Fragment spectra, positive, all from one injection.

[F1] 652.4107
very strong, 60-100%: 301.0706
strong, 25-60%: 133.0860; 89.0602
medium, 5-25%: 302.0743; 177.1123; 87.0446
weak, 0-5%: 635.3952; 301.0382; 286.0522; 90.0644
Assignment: Composition C28H62NO15+; not identified further. RT = 2.6 min

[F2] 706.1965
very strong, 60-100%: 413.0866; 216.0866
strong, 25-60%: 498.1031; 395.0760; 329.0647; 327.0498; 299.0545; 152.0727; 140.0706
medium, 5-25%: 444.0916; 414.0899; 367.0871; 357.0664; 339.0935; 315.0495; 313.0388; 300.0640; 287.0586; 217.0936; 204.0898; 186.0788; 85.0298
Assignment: Ion formula probably C32H36NO17+. RT = 2.7 min.
Assigned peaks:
498.1031 C24H20NO11+
413.0866 C21H17O9+
395.0760 C21H15O8+
367.0871 C13H19O12+
357.0664 C11H17O13+
339.0935 C12H19O11+
327.0498 C17H11O7+
315.0495 C16H11O7+
300.0640 C16H12O6+•
299.0545 C16H11O6+
216.0866 C9H14NO5+
140.0706 C7H10NO2+

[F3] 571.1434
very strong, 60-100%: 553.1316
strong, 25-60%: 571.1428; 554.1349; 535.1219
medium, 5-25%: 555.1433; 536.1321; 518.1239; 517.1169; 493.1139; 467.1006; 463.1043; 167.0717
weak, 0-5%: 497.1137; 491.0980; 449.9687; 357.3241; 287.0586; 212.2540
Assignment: [M+Na]+ of C26H28O13; a weak lead is Chrysin 6-C-glucoside 8-C-arabinoside, O=c1cc(-c2ccccc2)oc2c(C3OCC(O)C(O)C3O)c(O)c(C3OC(CO)C(O)C(O)C3O)c(O)c12 or something close to it. Likely class: Flavonoids. RT = 2.6 min.
Assigned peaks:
571.1428 C26H28NaO13+ precursor
553.1316 C26H26NaO12+ (H2O lost)
467.1006 C24H19O10+ (C2H9NaO3 lost)
463.1043 C25H19O9+ (CH9NaO4 lost)
167.0717 C9H11O3+

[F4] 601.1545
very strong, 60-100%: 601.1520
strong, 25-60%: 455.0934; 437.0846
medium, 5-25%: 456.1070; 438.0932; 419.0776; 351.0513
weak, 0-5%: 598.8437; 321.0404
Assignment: Composition C27H30NaO14+; not identified further. Likely class: Flavonoids. RT = 2.7 min.
Assigned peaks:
601.1520 C27H30NaO14+ precursor
456.1070 C23H20O10+•
438.0932 C21H19NaO9+•
437.0846 C21H18NaO9+ (C6H12O5 lost)
351.0513 C19H11O7+

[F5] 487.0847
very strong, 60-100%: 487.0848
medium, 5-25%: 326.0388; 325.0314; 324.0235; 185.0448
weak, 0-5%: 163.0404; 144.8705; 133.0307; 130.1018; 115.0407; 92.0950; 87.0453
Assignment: [M+Na]+ of C21H20O12; a weak lead is Hyperoside, O=c1c(OC2OC(CO)C(O)C(O)C2O)c(-c2ccc(O)c(O)c2)oc2cc(O)cc(O)c12 or something close to it. Likely class: Flavonoids. RT = 2.6 min.
Structure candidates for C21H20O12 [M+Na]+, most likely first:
Hyperoside, O=c1c(OC2OC(CO)C(O)C(O)C2O)c(-c2ccc(O)c(O)c2)oc2cc(O)cc(O)c12, p=0.63
Isoquercitroside, O=c1c(OC2OC(C(O)CO)C(O)C2O)c(-c2ccc(O)c(O)c2)oc2cc(O)cc(O)c12, p=0.08
none of these, p=0.29
Assigned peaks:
487.0848 C21H20NaO12+ precursor
325.0314 C15H10NaO7+ (C6H10O5 lost)
324.0235 C15H9NaO7+•
185.0448 C8H9O5+

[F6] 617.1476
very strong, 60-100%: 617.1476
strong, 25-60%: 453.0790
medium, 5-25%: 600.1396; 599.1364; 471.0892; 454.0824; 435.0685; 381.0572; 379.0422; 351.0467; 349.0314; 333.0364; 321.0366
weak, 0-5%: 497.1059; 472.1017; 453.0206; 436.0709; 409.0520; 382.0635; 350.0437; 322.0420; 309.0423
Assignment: [M+Na]+ of C27H30O15; probably 2''-O-rhamnosylisoorietin, CC1OC(OC2C(c3c(O)cc4oc(-c5ccc(O)c(O)c5)cc(=O)c4c3O)OC(CO)C(O)C2O)C(O)C(O)C1O or a near isomer. RT = 2.8 min.
Structure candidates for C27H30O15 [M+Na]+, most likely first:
2''-O-rhamnosylisoorietin, CC1OC(OC2C(c3c(O)cc4oc(-c5ccc(O)c(O)c5)cc(=O)c4c3O)OC(CO)C(O)C2O)C(O)C(O)C1O, p=0.33
Orientin 2''-O-rhamnoside, CC1OC(OC2C(c3c(O)cc(O)c4c(=O)cc(-c5ccc(O)c(O)c5)oc34)OC(CO)C(O)C2O)C(O)C(O)C1O, p=0.04
none of these, p=0.63
Assigned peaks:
617.1476 C27H30NaO15+ precursor
599.1364 C27H28NaO14+ (H2O lost)
497.1059 C23H22NaO11+ (C4H8O4 lost)
471.0892 C21H20NaO11+ (C6H10O4 lost)
453.0790 C21H18NaO10+ (C6H12O5 lost)
435.0685 C21H16NaO9+ (C6H14O6 lost)
379.0422 C18H12NaO8+
349.0314 C17H10NaO7+
333.0364 C17H10NaO6+
321.0366 C16H10NaO6+
309.0423 C8H14NaO11+

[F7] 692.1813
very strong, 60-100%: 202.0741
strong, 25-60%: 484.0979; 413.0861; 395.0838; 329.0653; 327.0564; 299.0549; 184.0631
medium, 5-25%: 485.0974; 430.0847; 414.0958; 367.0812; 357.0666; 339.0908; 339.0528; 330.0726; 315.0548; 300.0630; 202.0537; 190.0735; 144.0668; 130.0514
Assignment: Ion formula probably C31H34NO17+. RT = 2.7 min.
Assigned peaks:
485.0974 C23H19NO11+•
430.0847 C13H20NO15+
414.0958 C21H18O9+•
413.0861 C21H17O9+
395.0838 C14H19O13+
367.0812 C20H15O7+
357.0666 C11H17O13+
329.0653 C17H13O7+
327.0564 C10H15O12+
299.0549 C16H11O6+
144.0668 C6H10NO3+

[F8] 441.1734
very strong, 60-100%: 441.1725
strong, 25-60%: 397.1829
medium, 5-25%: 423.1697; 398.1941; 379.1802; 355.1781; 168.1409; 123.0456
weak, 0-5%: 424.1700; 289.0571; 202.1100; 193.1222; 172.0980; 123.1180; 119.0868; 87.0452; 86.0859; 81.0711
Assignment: Composition C19H30NaO10+; not identified further. This scan alone may not settle the call. RT = 2.7 min

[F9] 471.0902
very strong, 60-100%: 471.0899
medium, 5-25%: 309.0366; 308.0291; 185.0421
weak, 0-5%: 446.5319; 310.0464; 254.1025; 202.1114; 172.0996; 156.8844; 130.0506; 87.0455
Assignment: [M+Na]+ of C21H20O11; probably Kaempferol-3-O-glucoside, O=c1c(OC2OC(CO)C(O)C(O)C2O)c(-c2ccc(O)cc2)oc2cc(O)cc(O)c12 or a near isomer. Likely class: Flavonoids. RT = 2.8 min.
Structure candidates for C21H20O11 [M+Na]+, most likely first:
Kaempferol-3-O-glucoside, O=c1c(OC2OC(CO)C(O)C(O)C2O)c(-c2ccc(O)cc2)oc2cc(O)cc(O)c12, p=0.81
kaempferol 3-O-glucofuranoside, O=c1c(OC2OC(C(O)CO)C(O)C2O)c(-c2ccc(O)cc2)oc2cc(O)cc(O)c12, p=0.04
none of these, p=0.15
Assigned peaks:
471.0899 C21H20NaO11+ precursor
310.0464 C15H11NaO6+•
309.0366 C15H10NaO6+ (C6H10O5 lost)
308.0291 C15H9NaO6+•
185.0421 C6H10NaO5+

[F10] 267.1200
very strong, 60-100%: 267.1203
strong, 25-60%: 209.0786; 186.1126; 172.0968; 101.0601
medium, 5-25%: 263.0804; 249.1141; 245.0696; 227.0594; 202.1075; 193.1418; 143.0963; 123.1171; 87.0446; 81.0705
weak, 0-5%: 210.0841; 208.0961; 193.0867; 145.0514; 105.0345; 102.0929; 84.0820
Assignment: Ion formula probably C12H20NaO5+. This scan alone may not settle the call. RT = 2.8 min

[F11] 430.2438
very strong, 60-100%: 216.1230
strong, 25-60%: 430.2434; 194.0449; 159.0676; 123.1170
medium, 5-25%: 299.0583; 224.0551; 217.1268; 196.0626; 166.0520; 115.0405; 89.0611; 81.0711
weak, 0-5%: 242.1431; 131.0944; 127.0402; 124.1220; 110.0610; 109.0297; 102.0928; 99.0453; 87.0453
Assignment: Likely COC(=O)CCC(=O)OCCN1C(C)(C)CC(OC(=O)CCC(=O)OC)CC1(C)C (C21H35NO8, [M+H]+). RT = 2.6 min.
Structure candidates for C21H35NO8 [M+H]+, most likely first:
COC(=O)CCC(=O)OCCN1C(C)(C)CC(OC(=O)CCC(=O)OC)CC1(C)C, p=0.74
none of these, p=0.26
Assigned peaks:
430.2434 C21H36NO8+ precursor
224.0551 C10H10NO5+
216.1230 C10H18NO4+
194.0449 C9H8NO4+
159.0676 C10H9NO+•
123.1170 C9H15+
110.0610 C6H8NO+

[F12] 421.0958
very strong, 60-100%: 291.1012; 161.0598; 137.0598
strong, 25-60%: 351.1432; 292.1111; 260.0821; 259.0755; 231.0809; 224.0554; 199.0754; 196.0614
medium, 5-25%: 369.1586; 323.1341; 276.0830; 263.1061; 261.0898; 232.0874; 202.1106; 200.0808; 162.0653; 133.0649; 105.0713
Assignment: Ion formula probably C20H21O8S+. RT = 2.8 min.
Assigned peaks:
292.1111 C19H16O3+•
291.1012 C19H15O3+ (CH6O5S lost)
276.0830 C15H16O3S+•
263.1061 C18H15O2+ (C2H6O6S lost)
259.0755 C18H11O2+ (C2H10O6S lost)
231.0809 C17H11O+ (C3H10O7S lost)
199.0754 C13H11O2+
161.0598 C10H9O2+
137.0598 C8H9O2+
133.0649 C9H9O+

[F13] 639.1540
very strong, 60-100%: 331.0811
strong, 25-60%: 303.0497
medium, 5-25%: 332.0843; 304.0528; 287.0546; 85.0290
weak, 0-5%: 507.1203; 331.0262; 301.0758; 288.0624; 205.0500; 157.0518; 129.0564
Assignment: Ion formula probably C28H31O17+. This scan alone may not settle the call. RT = 2.7 min.
Assigned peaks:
331.0811 C17H15O7+
303.0497 C15H11O7+
287.0546 C15H11O6+
205.0500 C11H9O4+
85.0290 C4H5O2+

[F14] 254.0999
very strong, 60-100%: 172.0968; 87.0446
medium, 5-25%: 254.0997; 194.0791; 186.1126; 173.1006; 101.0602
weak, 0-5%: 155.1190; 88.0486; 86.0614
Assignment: Tentatively 2-[acetyl(2-acetyloxyethyl)amino]ethyl acetate, CC(=O)OCCN(CCOC(C)=O)C(C)=O (C10H17NO5, [M+Na]+). Likely class: Carboxylic acids and derivatives. RT = 2.7 min.
Structure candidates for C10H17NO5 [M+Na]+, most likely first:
2-[acetyl(2-acetyloxyethyl)amino]ethyl acetate, CC(=O)OCCN(CCOC(C)=O)C(C)=O, p=0.65
none of these, p=0.35
Assigned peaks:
254.0997 C10H17NNaO5+ precursor
194.0791 C8H13NNaO3+ (C2H4O2 lost)
186.1126 C9H16NO3+ (CHNaO2 lost)
172.0968 C8H14NO3+ (C2H3NaO2 lost)
101.0602 C5H9O2+ (C5H8NNaO3 lost)
87.0446 C4H7O2+ (C6H10NNaO3 lost)

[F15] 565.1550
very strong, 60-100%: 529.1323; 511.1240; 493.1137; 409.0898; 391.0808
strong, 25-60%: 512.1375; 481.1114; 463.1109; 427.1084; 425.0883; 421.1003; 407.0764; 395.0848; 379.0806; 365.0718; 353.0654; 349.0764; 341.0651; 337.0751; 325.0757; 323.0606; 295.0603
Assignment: [M+H]+ of C26H28O14; probably O=c1cc(-c2ccc(O)cc2)oc2c(C3OC(CO)C(O)C(O)C3O)c(O)c(C3OC(CO)C(O)C3O)c(O)c12 or a near isomer. Likely class: Flavonoids. RT = 2.6 min.
Assigned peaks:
511.1240 C26H23O11+ (3 H2O lost)
493.1137 C26H21O10+ (H8O4 lost)
463.1109 C18H23O14+ (C8H6 lost)
427.1084 C15H23O14+ (C11H6 lost)
421.1003 C16H21O13+ (C10H8O lost)
395.0848 C14H19O13+ (C12H10O lost)
365.0718 C13H17O12+
353.0654 C19H13O7+
349.0764 C13H17O11+
341.0651 C18H13O7+
323.0606 C11H15O11+
295.0603 C17H11O5+

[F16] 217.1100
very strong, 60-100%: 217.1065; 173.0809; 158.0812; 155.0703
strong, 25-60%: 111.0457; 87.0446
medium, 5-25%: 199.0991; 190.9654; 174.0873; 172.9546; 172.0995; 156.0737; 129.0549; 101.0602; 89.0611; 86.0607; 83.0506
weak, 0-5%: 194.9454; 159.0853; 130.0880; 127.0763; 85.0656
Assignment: Low-mass fragments fit 86.0607 C4H8NO+. RT = 2.7 min

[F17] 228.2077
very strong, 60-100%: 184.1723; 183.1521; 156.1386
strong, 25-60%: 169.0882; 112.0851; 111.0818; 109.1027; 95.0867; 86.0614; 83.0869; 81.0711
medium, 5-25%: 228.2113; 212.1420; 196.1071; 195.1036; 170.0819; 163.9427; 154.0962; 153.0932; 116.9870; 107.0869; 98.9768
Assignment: Ion formula probably C12H26N3O+. This scan alone may not settle the call. RT = 2.9 min

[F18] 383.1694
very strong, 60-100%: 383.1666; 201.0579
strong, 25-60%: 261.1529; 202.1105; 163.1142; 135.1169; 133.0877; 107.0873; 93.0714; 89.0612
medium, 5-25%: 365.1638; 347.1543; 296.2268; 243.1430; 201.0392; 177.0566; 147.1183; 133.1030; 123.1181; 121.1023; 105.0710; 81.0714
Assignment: Ion formula probably C17H28NaO8+. This scan alone may not settle the call. RT = 2.7 min

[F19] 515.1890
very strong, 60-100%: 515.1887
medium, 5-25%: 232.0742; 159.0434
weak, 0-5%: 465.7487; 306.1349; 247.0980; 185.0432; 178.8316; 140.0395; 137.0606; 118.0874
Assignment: Ion formula probably C25H32NaO10+. This scan alone may not settle the call. RT = 2.7 min.
Assigned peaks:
515.1887 C25H32NaO10+ precursor
247.0980 C14H15O4+
232.0742 C13H12O4+•
185.0432 C6H10NaO5+
137.0606 C8H9O2+

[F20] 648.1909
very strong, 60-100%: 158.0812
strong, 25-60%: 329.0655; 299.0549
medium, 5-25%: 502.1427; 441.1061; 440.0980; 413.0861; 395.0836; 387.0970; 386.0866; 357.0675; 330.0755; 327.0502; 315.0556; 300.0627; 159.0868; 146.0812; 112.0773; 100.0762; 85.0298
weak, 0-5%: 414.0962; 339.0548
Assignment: Candidate ion formulas, none certain: C30H34NO15+, score 0.29. Low-mass fragments fit 146.0812 C6H12NO3+, 100.0762 C5H10NO+. RT = 2.6 min

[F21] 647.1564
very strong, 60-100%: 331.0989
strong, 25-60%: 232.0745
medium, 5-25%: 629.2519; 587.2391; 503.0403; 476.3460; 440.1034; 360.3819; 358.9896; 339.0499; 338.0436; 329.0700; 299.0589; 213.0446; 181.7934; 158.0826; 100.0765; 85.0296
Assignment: [M+Na]+ of C28H32O16; probably isorhamnetin-3-O-rutinoside, COc1cc(-c2oc3cc(O)cc(O)c3c(=O)c2OC2OC(COC3OC(C)C(O)C(O)C3O)C(O)C(O)C2O)ccc1O or a near isomer. Likely class: Flavonoids. RT = 2.7 min.
Assigned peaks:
358.9896 C12H7O13+
338.0436 C18H10O7+•
331.0989 C21H15O4+
329.0700 C8H18NaO12+
299.0589 C7H16NaO11+
232.0745 C13H12O4+•
85.0296 C4H5O2+

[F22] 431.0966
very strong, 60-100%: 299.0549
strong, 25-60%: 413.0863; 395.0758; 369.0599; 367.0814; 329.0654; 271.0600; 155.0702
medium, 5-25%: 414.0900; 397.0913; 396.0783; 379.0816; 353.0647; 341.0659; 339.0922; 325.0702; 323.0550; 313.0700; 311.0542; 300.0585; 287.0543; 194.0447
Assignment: Likely formula C21H18O10 ([M+H]+, ion C21H19O10+). Likely class: Flavonoids. RT = 2.8 min.
Structure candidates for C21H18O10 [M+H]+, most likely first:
Derhamnosylmaysin, CC1OC(c2c(O)cc3oc(-c4ccc(O)c(O)c4)cc(=O)c3c2O)C(O)C(O)C1=O, p=0.12
none of these, p=0.88
Assigned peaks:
413.0863 C21H17O9+ (H2O lost)
395.0758 C21H15O8+ (2 H2O lost)
369.0599 C19H13O8+ (C2H6O2 lost)
367.0814 C20H15O7+ (CH2O2 + H2O lost)
341.0659 C18H13O7+ (C3H6O3 lost)
329.0654 C17H13O7+ (C4H6O3 lost)
325.0702 C18H13O6+ (C3H6O4 lost)
323.0550 C18H11O6+ (C3H8O4 lost)
313.0700 C17H13O6+ (C4H6O4 lost)
299.0549 C16H11O6+ (C5H8O4 lost)
271.0600 C15H11O5+ (C6H8O5 lost)
155.0702 C8H11O3+

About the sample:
Organism or sample type: Zea mays
Acquired on: Q-Exactive
Sample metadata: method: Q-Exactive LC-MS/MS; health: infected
Project: 3D-Maize I
